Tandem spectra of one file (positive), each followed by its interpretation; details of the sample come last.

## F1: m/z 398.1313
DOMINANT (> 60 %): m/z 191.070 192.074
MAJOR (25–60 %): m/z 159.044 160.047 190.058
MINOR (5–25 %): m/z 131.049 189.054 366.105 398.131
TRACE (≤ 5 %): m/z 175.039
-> The ion is C22H21O7+. The selected precursor is its M+1 isotope peak. RT 285 s.

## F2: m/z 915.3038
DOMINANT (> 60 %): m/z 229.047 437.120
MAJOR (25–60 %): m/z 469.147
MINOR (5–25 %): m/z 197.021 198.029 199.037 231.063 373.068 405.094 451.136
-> Ion formula probably C46H52NaO18+. RT 286 s.
Fragment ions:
- 469.147 C23H26NaO9+
- 451.136 C23H24NaO8+
- 437.120 C22H22NaO8+
- 405.094 C21H18NaO7+
- 373.068 C20H14NaO6+
- 231.063 C11H12NaO4+
- 229.047 C11H10NaO4+
- 199.037 C10H8NaO3+
- 197.021 C10H6NaO3+

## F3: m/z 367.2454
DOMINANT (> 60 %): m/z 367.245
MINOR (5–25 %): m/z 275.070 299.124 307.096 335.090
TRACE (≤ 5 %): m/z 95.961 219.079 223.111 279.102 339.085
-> The ion is C19H36NaO5+. Another ion of the same compound would help confirm this. RT 289 s.

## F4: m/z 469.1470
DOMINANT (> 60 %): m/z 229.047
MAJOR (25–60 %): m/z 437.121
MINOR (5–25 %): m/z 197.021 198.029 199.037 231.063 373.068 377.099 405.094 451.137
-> Ion formula probably C23H26NaO9+. May be an in-source fragment. RT 289 s.
Fragment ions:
- 451.137 C23H24NaO8+ (H2O lost)
- 437.121 C22H22NaO8+ (CH4O lost)
- 377.099 C20H18NaO6+ (C3H8O3 lost)
- 231.063 C11H12NaO4+
- 229.047 C11H10NaO4+
- 199.037 C10H8NaO3+
- 198.029 C10H7NaO3+•
- 197.021 C10H6NaO3+

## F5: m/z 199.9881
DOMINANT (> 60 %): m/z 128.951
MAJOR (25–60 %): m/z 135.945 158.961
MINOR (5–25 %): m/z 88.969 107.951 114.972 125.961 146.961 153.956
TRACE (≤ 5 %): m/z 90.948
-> Likely inorganic or metal-containing ion. RT 289 s.

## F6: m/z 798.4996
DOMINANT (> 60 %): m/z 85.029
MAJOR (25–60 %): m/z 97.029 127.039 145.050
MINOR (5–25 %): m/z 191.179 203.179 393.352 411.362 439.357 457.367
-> [M+NH4]+ of C42H68O13; a weak lead is CC1(C)CCC2(C(=O)O)CCC3(C)C(=CCC4C5(C)CCC(OC6OC(COC7OC(CO)C(O)C(O)C7O)C(O)C(O)C6O)C(C)(C)C5CCC43C)C2C1 or something close to it. RT 291 s.
Fragment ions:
- 457.367 C30H49O3+
- 439.357 C30H47O2+
- 411.362 C29H47O+
- 393.352 C29H45+
- 203.179 C15H23+
- 191.179 C14H23+
- 145.050 C6H9O4+
- 127.039 C6H7O3+
- 97.029 C5H5O2+
- 85.029 C4H5O2+
Ranked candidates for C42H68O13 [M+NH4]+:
- 5% CC1(C)CCC2(C(=O)O)CCC3(C)C(=CCC4C5(C)CCC(OC6OC(CO)C(OC7OC(CO)C(O)C(O)C7O)C(O)C6O)C(C)(C)C5CCC43C)C2C1
- 5% Acutoside a, CC1(C)CCC2(C(=O)O)CCC3(C)C(=CCC4C5(C)CCC(OC6OC(CO)C(O)C(O)C6OC6OC(CO)C(O)C(O)C6O)C(C)(C)C5CCC43C)C2C1
- 5% CC1(C)CCC2(C(=O)OC3OC(COC4OC(CO)C(O)C(O)C4O)C(O)C(O)C3O)CCC3(C)C(=CCC4C5(C)CCC(O)C(C)(C)C5CCC43C)C2C1
- 3% CC1(C)CCC2(C(=O)O)CCC3(C)C(=CCC4C5(C)CCC(OC6OC(COC7OC(CO)C(O)C(O)C7O)C(O)C(O)C6O)C(C)(C)C5CCC43C)C2C1
- 82% none of these

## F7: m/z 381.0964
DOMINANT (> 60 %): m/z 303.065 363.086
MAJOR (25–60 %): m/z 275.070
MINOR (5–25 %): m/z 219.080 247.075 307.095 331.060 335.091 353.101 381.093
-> Ion formula probably C21H17O7+. RT 292 s.
Fragment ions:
- 363.086 C21H15O6+ (H2O lost)
- 335.091 C20H15O5+ (CH2O2 lost)
- 331.060 C20H11O5+ (CH6O2 lost)
- 303.065 C19H11O4+ (C2H6O3 lost)
- 275.070 C18H11O3+ (C3H6O4 lost)
- 247.075 C17H11O2+ (C4H6O5 lost)
- 219.080 C16H11O+ (C5H6O6 lost)

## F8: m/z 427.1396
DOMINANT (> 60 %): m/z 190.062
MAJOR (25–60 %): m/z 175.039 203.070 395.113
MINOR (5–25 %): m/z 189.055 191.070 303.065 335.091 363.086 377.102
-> Likely metal adduct ion. RT 292 s.

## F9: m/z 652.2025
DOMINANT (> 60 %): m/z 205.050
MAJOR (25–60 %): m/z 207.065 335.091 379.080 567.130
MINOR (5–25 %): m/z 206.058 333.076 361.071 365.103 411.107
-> Likely formula C33H30O13 ([M+NH4]+, ion C33H34NO13+). RT 294 s.
Fragment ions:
- 567.130 C32H23O10+ (CH11NO3 lost)
- 365.103 C21H17O6+
- 361.071 C21H13O6+
- 333.076 C20H13O5+
- 207.065 C11H11O4+
- 206.058 C11H10O4+•
- 205.050 C11H9O4+

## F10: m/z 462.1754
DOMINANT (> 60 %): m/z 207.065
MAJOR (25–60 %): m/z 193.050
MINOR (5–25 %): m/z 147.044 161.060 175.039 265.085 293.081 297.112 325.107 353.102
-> Likely formula C23H24O9 ([M+NH4]+, ion C23H28NO9+). RT 298 s.
Fragment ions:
- 353.102 C20H17O6+ (C3H11NO3 lost)
- 325.107 C19H17O5+ (C4H11NO4 lost)
- 265.085 C17H13O3+ (C6H15NO6 lost)
- 207.065 C11H11O4+
- 193.050 C10H9O4+
- 175.039 C10H7O3+
- 161.060 C10H9O2+
- 147.044 C9H7O2+

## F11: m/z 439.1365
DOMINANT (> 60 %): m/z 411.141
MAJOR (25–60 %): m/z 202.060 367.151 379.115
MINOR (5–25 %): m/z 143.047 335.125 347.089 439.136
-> Likely formula C22H24O8 ([M+Na]+, ion C22H24NaO8+). RT 299 s.
Fragment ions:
- 439.136 C22H24NaO8+ precursor
- 411.141 C21H24NaO7+ (CO lost)
- 379.115 C20H20NaO6+ (C2H4O2 lost)
- 367.151 C20H24NaO5+ (C2O3 lost)
- 347.089 C19H16NaO5+ (C3H8O3 lost)
- 335.125 C19H20NaO4+ (C3H4O4 lost)
- 202.060 C10H11NaO3+•
- 143.047 C8H8NaO+

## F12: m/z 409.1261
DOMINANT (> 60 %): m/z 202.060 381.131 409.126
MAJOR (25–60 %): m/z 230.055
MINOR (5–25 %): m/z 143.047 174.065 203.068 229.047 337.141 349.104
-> Likely formula C21H22O7 ([M+Na]+, ion C21H22NaO7+). RT 299 s.
Fragment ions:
- 409.126 C21H22NaO7+ precursor
- 381.131 C20H22NaO6+ (CO lost)
- 349.104 C19H18NaO5+ (C2H4O2 lost)
- 337.141 C19H22NaO4+ (C2O3 lost)
- 230.055 C11H11NaO4+•
- 229.047 C11H10NaO4+ (C10H12O3 lost)
- 203.068 C10H12NaO3+
- 202.060 C10H11NaO3+•
- 143.047 C8H8NaO+

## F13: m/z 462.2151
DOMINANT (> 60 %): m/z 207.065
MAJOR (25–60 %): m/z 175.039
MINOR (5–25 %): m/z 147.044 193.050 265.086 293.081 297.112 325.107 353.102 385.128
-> Tentative formulas, best first: C23H33N3O5P+ 0.15. RT 301 s.

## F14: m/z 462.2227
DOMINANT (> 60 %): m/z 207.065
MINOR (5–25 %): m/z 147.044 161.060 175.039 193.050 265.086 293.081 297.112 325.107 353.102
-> Ion formula probably C23H32N3O7+. RT 301 s.
Fragment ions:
- 297.112 C18H17O4+ (C5H15N3O3 lost)
- 207.065 C11H11O4+
- 193.050 C10H9O4+
- 175.039 C10H7O3+
- 161.060 C10H9O2+
- 147.044 C9H7O2+

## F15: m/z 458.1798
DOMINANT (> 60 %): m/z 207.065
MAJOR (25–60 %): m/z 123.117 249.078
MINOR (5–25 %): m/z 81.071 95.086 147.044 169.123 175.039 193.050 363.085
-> Ion formula probably C24H28NO8+. This scan alone may not settle the call. RT 303 s.
Fragment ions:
- 249.078 C16H11NO2+•
- 207.065 C11H11O4+
- 193.050 C10H9O4+
- 175.039 C10H7O3+
- 169.123 C10H17O2+
- 147.044 C9H7O2+
- 123.117 C9H15+
- 95.086 C7H11+
- 81.071 C6H9+

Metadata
Organism: Stachytarpheta cayennensis
MS platform: Q Exactive
Preparation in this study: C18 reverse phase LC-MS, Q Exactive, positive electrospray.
Latitude and longitude as deposited: 21.63 N, 158.04 W
Material: plant
Method: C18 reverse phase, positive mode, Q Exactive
Extract: methanol-water (4:1)
Data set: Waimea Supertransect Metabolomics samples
